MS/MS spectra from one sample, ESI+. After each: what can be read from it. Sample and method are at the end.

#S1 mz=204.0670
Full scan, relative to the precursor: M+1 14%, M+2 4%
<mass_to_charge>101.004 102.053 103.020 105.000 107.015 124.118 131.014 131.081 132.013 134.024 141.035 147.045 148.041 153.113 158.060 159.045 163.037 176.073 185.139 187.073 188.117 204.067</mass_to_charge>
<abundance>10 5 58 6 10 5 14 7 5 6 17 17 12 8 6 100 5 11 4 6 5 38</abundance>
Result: Precursor loses CO to 176.073, CH3NO to 159.045. Elutes at 0.8 min. CE 14.

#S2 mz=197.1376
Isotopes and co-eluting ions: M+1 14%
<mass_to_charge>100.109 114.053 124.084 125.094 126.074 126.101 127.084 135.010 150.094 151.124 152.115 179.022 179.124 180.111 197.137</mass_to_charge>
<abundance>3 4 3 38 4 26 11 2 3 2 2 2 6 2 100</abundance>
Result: Ranked ion formulas (unconfirmed): C9H17N4O+ 0.64. Assuming C9H17N4O+: main product ions: 180.111 C9H14N3O+, 126.101 C6H12N3+. Elutes at 0.8 min. CE 13.

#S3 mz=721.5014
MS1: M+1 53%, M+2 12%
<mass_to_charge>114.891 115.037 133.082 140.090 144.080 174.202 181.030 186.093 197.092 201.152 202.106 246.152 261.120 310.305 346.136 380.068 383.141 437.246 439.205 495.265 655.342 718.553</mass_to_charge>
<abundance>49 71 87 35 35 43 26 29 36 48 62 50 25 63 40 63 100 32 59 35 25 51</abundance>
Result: Low-mass fragments fit 144.080 C10H10N+, 115.037 C5H7O3+. Elutes at 0.9 min. CE 55.

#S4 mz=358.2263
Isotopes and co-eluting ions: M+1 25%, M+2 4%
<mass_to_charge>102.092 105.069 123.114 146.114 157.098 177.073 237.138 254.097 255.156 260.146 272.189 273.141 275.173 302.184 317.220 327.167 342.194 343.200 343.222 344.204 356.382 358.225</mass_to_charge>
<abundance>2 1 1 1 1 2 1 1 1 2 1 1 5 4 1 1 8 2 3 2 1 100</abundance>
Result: Composition C24H28N3+; not identified further. A better scan would help confirm this. Elutes at 1.0 min. CE 26.

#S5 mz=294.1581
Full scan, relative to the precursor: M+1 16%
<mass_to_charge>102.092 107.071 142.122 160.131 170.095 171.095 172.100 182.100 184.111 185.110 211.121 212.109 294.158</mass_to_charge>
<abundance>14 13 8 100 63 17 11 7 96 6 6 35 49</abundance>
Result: Composition C18H20N3O+; not identified further. Elutes at 1.2 min. CE 21.

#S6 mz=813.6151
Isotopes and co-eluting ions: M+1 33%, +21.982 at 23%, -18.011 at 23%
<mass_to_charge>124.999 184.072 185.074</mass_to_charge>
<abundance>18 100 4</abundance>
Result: [M+H]+ of PC 38:3, C46H86NO8P. What was isolated is the M+1 isotope of that ion. Confidence 0.92. Elutes at 1.2 min. CE 63.

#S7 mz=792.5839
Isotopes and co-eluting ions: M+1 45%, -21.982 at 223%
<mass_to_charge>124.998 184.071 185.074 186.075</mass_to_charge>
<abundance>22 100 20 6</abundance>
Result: Likely formula C46H82NO7P ([M+H]+, ion C46H83NO7P+). Likely class: Glycerophospholipids. Confidence 0.87. Elutes at 1.2 min. CE 61.
Peak assignments: m/z 124.998 C2H6O4P+; m/z 184.071 C5H15NO4P+

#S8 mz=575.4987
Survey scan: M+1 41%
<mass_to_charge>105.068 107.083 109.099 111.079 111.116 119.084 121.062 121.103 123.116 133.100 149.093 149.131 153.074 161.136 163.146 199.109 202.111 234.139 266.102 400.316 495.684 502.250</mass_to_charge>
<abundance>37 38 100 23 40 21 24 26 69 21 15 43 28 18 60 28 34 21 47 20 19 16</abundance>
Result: Best ion formula, uncertain: C37H67O4+. Much of the strong signal is not assigned to this ion. Elutes at 1.6 min. CE 44.

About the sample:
Organism or sample type: Homo sapiens
Mass spectrometer: Agilent 6550 QTOF
Material: follicular fluid
Clinical group: unexplained infertility
Method: HILIC positive mode
Run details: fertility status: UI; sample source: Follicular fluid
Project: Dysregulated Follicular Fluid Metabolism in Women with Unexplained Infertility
